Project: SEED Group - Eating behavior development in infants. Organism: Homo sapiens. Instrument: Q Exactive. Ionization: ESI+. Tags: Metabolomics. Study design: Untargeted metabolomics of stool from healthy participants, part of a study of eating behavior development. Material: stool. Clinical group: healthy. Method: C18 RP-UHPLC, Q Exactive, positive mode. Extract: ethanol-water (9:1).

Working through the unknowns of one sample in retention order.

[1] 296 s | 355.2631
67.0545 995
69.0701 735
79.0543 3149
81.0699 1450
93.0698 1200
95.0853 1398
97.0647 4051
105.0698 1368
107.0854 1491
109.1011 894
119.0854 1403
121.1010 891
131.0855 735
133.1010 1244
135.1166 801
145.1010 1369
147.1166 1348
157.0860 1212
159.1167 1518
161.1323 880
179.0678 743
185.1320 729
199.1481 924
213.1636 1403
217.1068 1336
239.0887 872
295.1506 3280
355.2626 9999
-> Likely formula C24H38O4 ([M+H-2H2O]+, ion C24H35O2+).
Fragment ions: m/z 67.0545 C5H7+ | m/z 69.0701 C5H9+ | m/z 79.0543 C6H7+ | m/z 81.0699 C6H9+ | m/z 93.0698 C7H9+ | m/z 95.0853 C7H11+ | m/z 97.0647 C6H9O+ | m/z 105.0698 C8H9+ | m/z 107.0854 C8H11+ | m/z 109.1011 C8H13+ | m/z 119.0854 C9H11+ | m/z 121.1010 C9H13+ | m/z 131.0855 C10H11+ | m/z 135.1166 C10H15+ | m/z 145.1010 C11H13+ | m/z 147.1166 C11H15+ | m/z 159.1167 C12H15+ (loss of C12H20O2) | m/z 161.1323 C12H17+ (loss of C12H18O2) | m/z 185.1320 C14H17+ (loss of C10H18O2) | m/z 199.1481 C15H19+ (loss of C9H16O2) | m/z 213.1636 C16H21+ (loss of C8H14O2) | m/z 355.2626 precursor

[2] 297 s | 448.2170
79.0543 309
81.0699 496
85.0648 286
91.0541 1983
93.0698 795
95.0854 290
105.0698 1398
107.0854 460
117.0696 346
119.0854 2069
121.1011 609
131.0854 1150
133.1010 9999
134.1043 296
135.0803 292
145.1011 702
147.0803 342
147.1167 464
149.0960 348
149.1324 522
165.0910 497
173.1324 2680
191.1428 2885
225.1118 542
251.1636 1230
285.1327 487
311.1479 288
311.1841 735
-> Likely formula C20H30O10 ([M+NH4]+, ion C20H34NO10+).
Candidates for C20H30O10 [M+NH4]+, with the chance of each: CC(=O)OC(C)CC(CC(CC1CC(OC(C)=O)CC(=O)O1)OC(C)=O)OC(C)=O, p=0.29 | CC(=O)OCC1C(COC(C)=O)C(COC(C)=O)C(COC(C)=O)C1COC(C)=O, p=0.03 | other, p=0.68
Fragment ions: m/z 81.0699 C6H9+ | m/z 91.0541 C7H7+ | m/z 93.0698 C7H9+ | m/z 105.0698 C8H9+ | m/z 107.0854 C8H11+ | m/z 119.0854 C9H11+ | m/z 121.1011 C9H13+ | m/z 131.0854 C10H11+ | m/z 145.1011 C11H13+ | m/z 147.1167 C11H15+ | m/z 149.1324 C11H17+ | m/z 165.0910 C10H13O2+ | m/z 173.1324 C13H17+ | m/z 191.1428 C13H19O+ | m/z 225.1118 C12H17O4+ | m/z 251.1636 C15H23O3+ (loss of C5H11NO7) | m/z 285.1327 C14H21O6+ (loss of C6H13NO4) | m/z 311.1841 C17H27O5+ (loss of C3H7NO5)

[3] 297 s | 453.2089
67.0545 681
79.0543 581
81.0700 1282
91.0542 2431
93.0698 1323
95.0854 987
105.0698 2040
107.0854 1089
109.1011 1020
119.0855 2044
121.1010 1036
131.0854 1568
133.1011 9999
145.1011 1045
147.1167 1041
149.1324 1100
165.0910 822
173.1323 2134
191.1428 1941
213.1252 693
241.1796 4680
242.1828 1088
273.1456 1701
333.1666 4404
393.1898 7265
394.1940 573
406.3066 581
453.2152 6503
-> Neutral losses: C2H4O2 to 393.1898, C6H12O6 to 273.1456. Fragments with one fitting formula: 173.1323 C13H17+, 149.1324 C11H17+, 147.1167 C11H15+, 145.1011 C11H13+, 131.0854 C10H11+, 121.1010 C9H13+, 119.0855 C9H11+, 109.1011 C8H13+, 107.0854 C8H11+, 105.0698 C8H9+, 95.0854 C7H11+, 93.0698 C7H9+, 91.0542 C7H7+, 81.0700 C6H9+, 79.0543 C6H7+, 67.0545 C5H7+. Tentative formulas, best first: C21H34NaO9+ 0.12. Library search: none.

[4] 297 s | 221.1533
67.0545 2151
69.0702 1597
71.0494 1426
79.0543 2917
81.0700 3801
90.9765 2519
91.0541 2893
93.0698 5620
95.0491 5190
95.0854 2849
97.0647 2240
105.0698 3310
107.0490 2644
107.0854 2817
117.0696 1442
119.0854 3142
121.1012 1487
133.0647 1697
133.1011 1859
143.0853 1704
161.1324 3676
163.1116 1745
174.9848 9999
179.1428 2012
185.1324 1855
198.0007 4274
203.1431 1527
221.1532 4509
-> The ion is C14H21O2+.
Fragment ions: m/z 67.0545 C5H7+ (loss of C9H14O2) | m/z 69.0702 C5H9+ (loss of C9H12O2) | m/z 71.0494 C4H7O+ (loss of C10H14O) | m/z 79.0543 C6H7+ (loss of C8H14O2) | m/z 81.0700 C6H9+ (loss of C8H12O2) | m/z 91.0541 C7H7+ (loss of C7H14O2) | m/z 93.0698 C7H9+ (loss of C7H12O2) | m/z 95.0491 C6H7O+ (loss of C8H14O) | m/z 95.0854 C7H11+ (loss of C7H10O2) | m/z 97.0647 C6H9O+ (loss of C8H12O) | m/z 105.0698 C8H9+ (loss of C6H12O2) | m/z 107.0490 C7H7O+ (loss of C7H14O) | m/z 107.0854 C8H11+ (loss of C6H10O2) | m/z 117.0696 C9H9+ (loss of C5H12O2) | m/z 119.0854 C9H11+ (loss of C5H10O2) | m/z 121.1012 C9H13+ (loss of C5H8O2) | m/z 133.0647 C9H9O+ (loss of C5H12O) | m/z 143.0853 C11H11+ (loss of C3H10O2) | m/z 161.1324 C12H17+ (loss of C2H4O2) | m/z 163.1116 C11H15O+ (loss of C3H6O) | m/z 179.1428 C12H19O+ (loss of C2H2O) | m/z 185.1324 C14H17+ (loss of 2 H2O) | m/z 203.1431 C14H19O+ (loss of H2O) | m/z 221.1532 precursor

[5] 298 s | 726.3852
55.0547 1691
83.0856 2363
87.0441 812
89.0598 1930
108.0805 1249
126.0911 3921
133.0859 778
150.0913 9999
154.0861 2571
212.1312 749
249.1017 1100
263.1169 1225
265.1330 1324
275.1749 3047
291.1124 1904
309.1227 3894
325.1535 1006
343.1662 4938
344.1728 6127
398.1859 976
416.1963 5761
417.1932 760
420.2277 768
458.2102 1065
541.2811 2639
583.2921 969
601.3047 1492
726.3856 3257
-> Best ion formula, uncertain: C41H52N5O7+.
Fragment ions: m/z 55.0547 C4H7+ | m/z 83.0856 C6H11+ | m/z 87.0441 C4H7O2+ | m/z 108.0805 C7H10N+ | m/z 126.0911 C7H12NO+ | m/z 150.0913 C9H12NO+ | m/z 154.0861 C8H12NO2+ | m/z 249.1017 C16H13N2O+ | m/z 263.1169 C17H15N2O+ | m/z 265.1330 C17H17N2O+ | m/z 275.1749 C16H23N2O2+ | m/z 291.1124 C18H15N2O2+ | m/z 309.1227 C18H17N2O3+ | m/z 325.1535 C19H21N2O3+ | m/z 343.1662 C19H23N2O4+ | m/z 398.1859 C25H24N3O2+ | m/z 416.1963 C25H26N3O3+ | m/z 420.2277 C25H30N3O3+ | m/z 458.2102 C32H28NO2+ | m/z 541.2811 C32H37N4O4+ (loss of C9H15NO3) | m/z 726.3856 precursor

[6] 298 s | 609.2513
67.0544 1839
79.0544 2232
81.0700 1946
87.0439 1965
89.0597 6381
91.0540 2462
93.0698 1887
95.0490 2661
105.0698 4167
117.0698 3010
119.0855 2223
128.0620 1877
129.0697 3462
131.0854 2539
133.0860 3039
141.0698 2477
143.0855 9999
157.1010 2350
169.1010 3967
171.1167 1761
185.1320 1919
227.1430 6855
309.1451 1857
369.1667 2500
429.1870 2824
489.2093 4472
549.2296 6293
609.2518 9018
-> Likely formula C28H42O13 ([M+Na]+, ion C28H42NaO13+).
Fragment ions: m/z 67.0544 C5H7+ | m/z 79.0544 C6H7+ | m/z 81.0700 C6H9+ | m/z 87.0439 C4H7O2+ | m/z 89.0597 C4H9O2+ | m/z 91.0540 C7H7+ | m/z 93.0698 C7H9+ | m/z 95.0490 C6H7O+ | m/z 105.0698 C8H9+ | m/z 117.0698 C9H9+ | m/z 119.0855 C9H11+ | m/z 128.0620 C10H8+• | m/z 129.0697 C10H9+ | m/z 131.0854 C10H11+ | m/z 141.0698 C11H9+ | m/z 143.0855 C11H11+ | m/z 157.1010 C12H13+ | m/z 169.1010 C13H13+ | m/z 171.1167 C13H15+ | m/z 185.1320 C14H17+ | m/z 227.1430 C16H19O+ | m/z 309.1451 C18H22NaO3+ | m/z 369.1667 C20H26NaO5+ | m/z 429.1870 C22H30NaO7+ (loss of C6H12O6) | m/z 549.2296 C26H38NaO11+ (loss of C2H4O2) | m/z 609.2518 precursor

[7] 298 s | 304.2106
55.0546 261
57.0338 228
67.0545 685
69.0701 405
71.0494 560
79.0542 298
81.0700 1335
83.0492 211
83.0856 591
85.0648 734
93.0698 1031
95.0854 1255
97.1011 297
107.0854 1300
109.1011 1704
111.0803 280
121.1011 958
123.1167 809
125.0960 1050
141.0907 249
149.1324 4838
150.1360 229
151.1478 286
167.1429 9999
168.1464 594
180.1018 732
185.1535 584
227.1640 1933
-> Likely formula C15H26O5 ([M+NH4]+, ion C15H30NO5+).
Fragment ions: m/z 67.0545 C5H7+ | m/z 69.0701 C5H9+ | m/z 71.0494 C4H7O+ | m/z 81.0700 C6H9+ | m/z 83.0856 C6H11+ | m/z 85.0648 C5H9O+ | m/z 93.0698 C7H9+ | m/z 95.0854 C7H11+ | m/z 107.0854 C8H11+ (loss of C7H19NO5) | m/z 109.1011 C8H13+ (loss of C7H17NO5) | m/z 121.1011 C9H13+ (loss of C6H17NO5) | m/z 123.1167 C9H15+ (loss of C6H15NO5) | m/z 125.0960 C8H13O+ (loss of C7H17NO4) | m/z 149.1324 C11H17+ (loss of C4H13NO5) | m/z 167.1429 C11H19O+ (loss of C4H11NO4) | m/z 185.1535 C11H21O2+ (loss of C4H9NO3) | m/z 227.1640 C13H23O3+ (loss of C2H7NO2)

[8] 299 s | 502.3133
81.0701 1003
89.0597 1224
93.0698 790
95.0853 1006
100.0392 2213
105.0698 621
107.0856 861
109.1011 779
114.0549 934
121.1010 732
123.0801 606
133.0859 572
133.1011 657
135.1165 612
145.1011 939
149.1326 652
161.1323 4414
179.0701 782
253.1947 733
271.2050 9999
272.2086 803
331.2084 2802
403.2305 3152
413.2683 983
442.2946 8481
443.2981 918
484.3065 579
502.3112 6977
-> Neutral losses: C2H4O2 to 442.2946. Fragments with one fitting formula: 161.1323 C12H17+, 149.1326 C11H17+, 145.1011 C11H13+, 135.1165 C10H15+, 121.1010 C9H13+, 114.0549 C5H8NO2+, 109.1011 C8H13+, 107.0856 C8H11+, 105.0698 C8H9+, 100.0392 C4H6NO2+, 95.0853 C7H11+, 93.0698 C7H9+, 89.0597 C4H9O2+, 81.0701 C6H9+. Tentative formulas, best first: C27H45NNaO6+ 0.12. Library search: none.

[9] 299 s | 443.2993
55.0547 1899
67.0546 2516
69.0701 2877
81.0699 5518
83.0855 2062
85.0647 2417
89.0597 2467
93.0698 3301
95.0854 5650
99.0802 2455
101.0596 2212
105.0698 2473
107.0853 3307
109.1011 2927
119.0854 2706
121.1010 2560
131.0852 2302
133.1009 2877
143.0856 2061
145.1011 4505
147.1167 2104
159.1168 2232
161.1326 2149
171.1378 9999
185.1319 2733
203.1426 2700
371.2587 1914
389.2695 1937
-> Best ion formula, uncertain: C24H43O7+. This scan alone may not settle the call.
Candidates for C24H42O7 [M+H]+, with the chance of each: Ascorbyl stearate, CCCCCCCCCCCCCCCCCC(=O)OCC(O)C1OC(=O)C(O)=C1O, p=0.19 | other, p=0.81
Fragment ions: m/z 55.0547 C4H7+ | m/z 67.0546 C5H7+ | m/z 69.0701 C5H9+ | m/z 81.0699 C6H9+ | m/z 83.0855 C6H11+ | m/z 85.0647 C5H9O+ | m/z 93.0698 C7H9+ | m/z 95.0854 C7H11+ | m/z 99.0802 C6H11O+ | m/z 101.0596 C5H9O2+ | m/z 105.0698 C8H9+ | m/z 107.0853 C8H11+ | m/z 109.1011 C8H13+ | m/z 119.0854 C9H11+ | m/z 121.1010 C9H13+ | m/z 131.0852 C10H11+ | m/z 143.0856 C11H11+ | m/z 145.1011 C11H13+ | m/z 147.1167 C11H15+ | m/z 159.1168 C12H15+ | m/z 161.1326 C12H17+ | m/z 171.1378 C10H19O2+ | m/z 185.1319 C14H17+ | m/z 203.1426 C14H19O+ | m/z 371.2587 C24H35O3+ (loss of H8O4) | m/z 389.2695 C24H37O4+ (loss of 3 H2O)

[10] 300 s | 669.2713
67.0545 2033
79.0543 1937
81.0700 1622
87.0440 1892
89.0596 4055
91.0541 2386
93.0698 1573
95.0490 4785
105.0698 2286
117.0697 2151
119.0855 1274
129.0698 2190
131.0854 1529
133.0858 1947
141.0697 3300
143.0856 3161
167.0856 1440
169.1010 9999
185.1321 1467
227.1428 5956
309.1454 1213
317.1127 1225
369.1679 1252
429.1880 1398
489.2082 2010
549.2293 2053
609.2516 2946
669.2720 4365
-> Likely formula C30H46O15 ([M+Na]+, ion C30H46NaO15+). Another ion of the same compound would help confirm this.
Fragment ions: m/z 67.0545 C5H7+ | m/z 79.0543 C6H7+ | m/z 81.0700 C6H9+ | m/z 87.0440 C4H7O2+ | m/z 89.0596 C4H9O2+ | m/z 91.0541 C7H7+ | m/z 93.0698 C7H9+ | m/z 95.0490 C6H7O+ | m/z 105.0698 C8H9+ | m/z 117.0697 C9H9+ | m/z 119.0855 C9H11+ | m/z 129.0698 C10H9+ | m/z 131.0854 C10H11+ | m/z 141.0697 C11H9+ | m/z 143.0856 C11H11+ | m/z 167.0856 C13H11+ | m/z 169.1010 C13H13+ | m/z 185.1321 C14H17+ | m/z 227.1428 C16H19O+ | m/z 309.1454 C18H22NaO3+ | m/z 369.1679 C20H26NaO5+ | m/z 429.1880 C22H30NaO7+ | m/z 489.2082 C24H34NaO9+ (loss of C6H12O6) | m/z 549.2293 C26H38NaO11+ (loss of C4H8O4) | m/z 609.2516 C28H42NaO13+ (loss of C2H4O2) | m/z 669.2720 precursor

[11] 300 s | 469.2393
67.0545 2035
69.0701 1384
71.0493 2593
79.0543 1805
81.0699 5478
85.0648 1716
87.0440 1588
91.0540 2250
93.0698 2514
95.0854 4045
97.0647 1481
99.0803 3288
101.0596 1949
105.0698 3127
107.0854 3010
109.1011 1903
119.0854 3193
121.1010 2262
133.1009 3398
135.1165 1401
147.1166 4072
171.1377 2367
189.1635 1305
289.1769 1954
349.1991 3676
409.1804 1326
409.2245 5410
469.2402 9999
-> Best ion formula, uncertain: C22H38NaO9+. Another ion of the same compound would help confirm this.
Fragment ions: m/z 67.0545 C5H7+ | m/z 69.0701 C5H9+ | m/z 71.0493 C4H7O+ | m/z 79.0543 C6H7+ | m/z 81.0699 C6H9+ | m/z 85.0648 C5H9O+ | m/z 87.0440 C4H7O2+ | m/z 91.0540 C7H7+ | m/z 93.0698 C7H9+ | m/z 95.0854 C7H11+ | m/z 97.0647 C6H9O+ | m/z 99.0803 C6H11O+ | m/z 101.0596 C5H9O2+ | m/z 105.0698 C8H9+ | m/z 107.0854 C8H11+ | m/z 109.1011 C8H13+ | m/z 119.0854 C9H11+ | m/z 121.1010 C9H13+ | m/z 135.1165 C10H15+ | m/z 147.1166 C11H15+ | m/z 171.1377 C10H19O2+ | m/z 189.1635 C14H21+ | m/z 289.1769 C16H26NaO3+ (loss of C6H12O6) | m/z 469.2402 precursor

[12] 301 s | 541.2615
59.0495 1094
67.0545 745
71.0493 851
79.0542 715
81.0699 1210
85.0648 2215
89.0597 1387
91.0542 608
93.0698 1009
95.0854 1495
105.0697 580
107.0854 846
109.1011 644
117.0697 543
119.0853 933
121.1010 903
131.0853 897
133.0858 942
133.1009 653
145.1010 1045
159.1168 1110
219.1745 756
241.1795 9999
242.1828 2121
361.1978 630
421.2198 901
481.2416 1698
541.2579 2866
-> Best ion formula, uncertain: C27H41O11+. This scan alone may not settle the call.
Fragment ions: m/z 59.0495 C3H7O+ | m/z 67.0545 C5H7+ | m/z 71.0493 C4H7O+ | m/z 79.0542 C6H7+ | m/z 81.0699 C6H9+ | m/z 85.0648 C5H9O+ | m/z 89.0597 C4H9O2+ | m/z 91.0542 C7H7+ | m/z 93.0698 C7H9+ | m/z 95.0854 C7H11+ | m/z 105.0697 C8H9+ | m/z 107.0854 C8H11+ | m/z 109.1011 C8H13+ | m/z 117.0697 C9H9+ | m/z 119.0853 C9H11+ | m/z 121.1010 C9H13+ | m/z 131.0853 C10H11+ | m/z 145.1010 C11H13+ | m/z 159.1168 C12H15+ | m/z 219.1745 C15H23O+ | m/z 241.1795 C14H25O3+ | m/z 421.2198 C23H33O7+ (loss of C4H8O4) | m/z 481.2416 C25H37O9+ (loss of C2H4O2) | m/z 541.2579 precursor

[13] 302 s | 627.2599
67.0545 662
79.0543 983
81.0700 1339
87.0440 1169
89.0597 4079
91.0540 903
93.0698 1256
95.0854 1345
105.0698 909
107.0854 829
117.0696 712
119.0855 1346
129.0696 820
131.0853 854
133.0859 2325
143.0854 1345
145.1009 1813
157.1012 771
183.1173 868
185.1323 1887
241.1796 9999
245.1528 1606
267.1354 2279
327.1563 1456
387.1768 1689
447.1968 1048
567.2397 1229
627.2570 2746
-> Neutral losses: C2H4O2 to 567.2397, C6H12O6 to 447.1968. Fragments with one fitting formula: 157.1012 C12H13+, 145.1009 C11H13+, 143.0854 C11H11+, 131.0853 C10H11+, 129.0696 C10H9+, 119.0855 C9H11+, 117.0696 C9H9+, 107.0854 C8H11+, 105.0698 C8H9+, 95.0854 C7H11+, 93.0698 C7H9+, 91.0540 C7H7+, 89.0597 C4H9O2+, 87.0440 C4H7O2+, 81.0700 C6H9+, 79.0543 C6H7+, 67.0545 C5H7+. Formula: undetermined. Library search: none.

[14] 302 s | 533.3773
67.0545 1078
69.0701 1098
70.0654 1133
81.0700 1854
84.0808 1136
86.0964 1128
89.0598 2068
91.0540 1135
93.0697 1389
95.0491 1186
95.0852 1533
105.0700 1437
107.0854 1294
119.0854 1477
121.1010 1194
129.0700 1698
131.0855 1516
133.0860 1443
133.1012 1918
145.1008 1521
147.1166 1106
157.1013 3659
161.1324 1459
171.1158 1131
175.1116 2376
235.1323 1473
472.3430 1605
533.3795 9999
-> Fragments with one fitting formula: 171.1158 C13H15+, 161.1324 C12H17+, 157.1013 C12H13+, 147.1166 C11H15+, 145.1008 C11H13+, 131.0855 C10H11+, 129.0700 C10H9+, 121.1010 C9H13+, 119.0854 C9H11+, 107.0854 C8H11+, 105.0700 C8H9+, 95.0852 C7H11+, 93.0697 C7H9+, 91.0540 C7H7+, 89.0598 C4H9O2+, 86.0964 C5H12N+, 84.0808 C5H10N+, 81.0700 C6H9+, 70.0654 C4H8N+, 69.0701 C5H9+, 67.0545 C5H7+. Tentative formulas, best first: C27H53N2O8+ 0.10. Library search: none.

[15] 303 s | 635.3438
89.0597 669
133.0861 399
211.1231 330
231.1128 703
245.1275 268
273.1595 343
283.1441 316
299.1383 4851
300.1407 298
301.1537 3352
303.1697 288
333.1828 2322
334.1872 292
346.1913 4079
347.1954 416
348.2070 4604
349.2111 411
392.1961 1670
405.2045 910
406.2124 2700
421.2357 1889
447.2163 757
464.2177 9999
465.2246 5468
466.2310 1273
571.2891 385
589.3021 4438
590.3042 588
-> Neutral losses: C2H6O to 589.3021. Fragments with one fitting formula: 89.0597 C4H9O2+. Formula: undetermined. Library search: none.

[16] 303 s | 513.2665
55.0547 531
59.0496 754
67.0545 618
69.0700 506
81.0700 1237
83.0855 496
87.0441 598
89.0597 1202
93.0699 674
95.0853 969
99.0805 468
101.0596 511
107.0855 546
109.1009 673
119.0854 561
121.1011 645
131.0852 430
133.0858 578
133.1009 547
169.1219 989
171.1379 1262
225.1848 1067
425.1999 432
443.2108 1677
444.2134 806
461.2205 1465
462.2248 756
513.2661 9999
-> Fragments with one fitting formula: 131.0852 C10H11+, 121.1011 C9H13+, 119.0854 C9H11+, 109.1009 C8H13+, 107.0855 C8H11+, 99.0805 C6H11O+, 95.0853 C7H11+, 93.0699 C7H9+, 89.0597 C4H9O2+, 87.0441 C4H7O2+, 83.0855 C6H11+, 81.0700 C6H9+, 69.0700 C5H9+, 67.0545 C5H7+, 59.0496 C3H7O+, 55.0547 C4H7+. Formula: undetermined. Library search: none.

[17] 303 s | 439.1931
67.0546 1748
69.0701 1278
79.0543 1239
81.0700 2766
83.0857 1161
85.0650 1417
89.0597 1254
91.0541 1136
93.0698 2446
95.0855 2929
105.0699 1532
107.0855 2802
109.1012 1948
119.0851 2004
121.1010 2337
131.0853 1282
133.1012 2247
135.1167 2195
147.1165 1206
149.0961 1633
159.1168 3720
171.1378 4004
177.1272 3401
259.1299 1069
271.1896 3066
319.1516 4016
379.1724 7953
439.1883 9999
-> Neutral losses: C2H4O2 to 379.1724, C6H12O6 to 259.1299. Fragments with one fitting formula: 159.1168 C12H15+, 149.0961 C10H13O+, 147.1165 C11H15+, 135.1167 C10H15+, 131.0853 C10H11+, 121.1010 C9H13+, 119.0851 C9H11+, 109.1012 C8H13+, 107.0855 C8H11+, 105.0699 C8H9+, 95.0855 C7H11+, 93.0698 C7H9+, 91.0541 C7H7+, 89.0597 C4H9O2+, 85.0650 C5H9O+, 83.0857 C6H11+, 81.0700 C6H9+, 79.0543 C6H7+, 69.0701 C5H9+, 67.0546 C5H7+. Formula: undetermined. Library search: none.

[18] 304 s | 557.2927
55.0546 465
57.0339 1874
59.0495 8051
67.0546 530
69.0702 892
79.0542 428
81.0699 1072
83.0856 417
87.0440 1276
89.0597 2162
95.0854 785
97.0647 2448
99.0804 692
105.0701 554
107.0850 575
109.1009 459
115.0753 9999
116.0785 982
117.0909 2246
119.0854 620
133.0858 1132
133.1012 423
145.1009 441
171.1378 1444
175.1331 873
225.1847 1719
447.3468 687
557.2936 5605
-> Fragments with one fitting formula: 119.0854 C9H11+, 107.0850 C8H11+, 105.0701 C8H9+, 95.0854 C7H11+, 89.0597 C4H9O2+, 87.0440 C4H7O2+, 81.0699 C6H9+, 69.0702 C5H9+, 67.0546 C5H7+, 59.0495 C3H7O+, 57.0339 C3H5O+. Tentative formulas, best first: C28H45O11+ 0.25. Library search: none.

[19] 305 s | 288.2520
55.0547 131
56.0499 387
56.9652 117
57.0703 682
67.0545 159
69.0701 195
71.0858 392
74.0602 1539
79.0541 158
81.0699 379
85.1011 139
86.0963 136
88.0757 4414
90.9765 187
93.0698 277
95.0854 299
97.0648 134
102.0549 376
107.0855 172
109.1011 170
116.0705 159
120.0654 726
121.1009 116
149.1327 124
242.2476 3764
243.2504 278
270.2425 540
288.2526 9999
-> Likely formula C16H33NO3 ([M+H]+, ion C16H34NO3+). Likely class: Carboxylic acids and derivatives.
Candidates for C16H33NO3 [M+H]+, with the chance of each: 2-[dodecyl(2-hydroxyethyl)amino]acetic acid, CCCCCCCCCCCCN(CCO)CC(=O)O, p=0.25 | other, p=0.75
Fragment ions: m/z 56.0499 C3H6N+ | m/z 57.0703 C4H9+ | m/z 69.0701 C5H9+ | m/z 71.0858 C5H11+ | m/z 74.0602 C3H8NO+ | m/z 81.0699 C6H9+ | m/z 88.0757 C4H10NO+ | m/z 93.0698 C7H9+ (loss of C9H25NO3) | m/z 95.0854 C7H11+ (loss of C9H23NO3) | m/z 102.0549 C4H8NO2+ (loss of C12H26O) | m/z 120.0654 C4H10NO3+ (loss of C12H24) | m/z 242.2476 C15H32NO+ (loss of CH2O2) | m/z 270.2425 C16H32NO2+ (loss of H2O) | m/z 288.2526 precursor
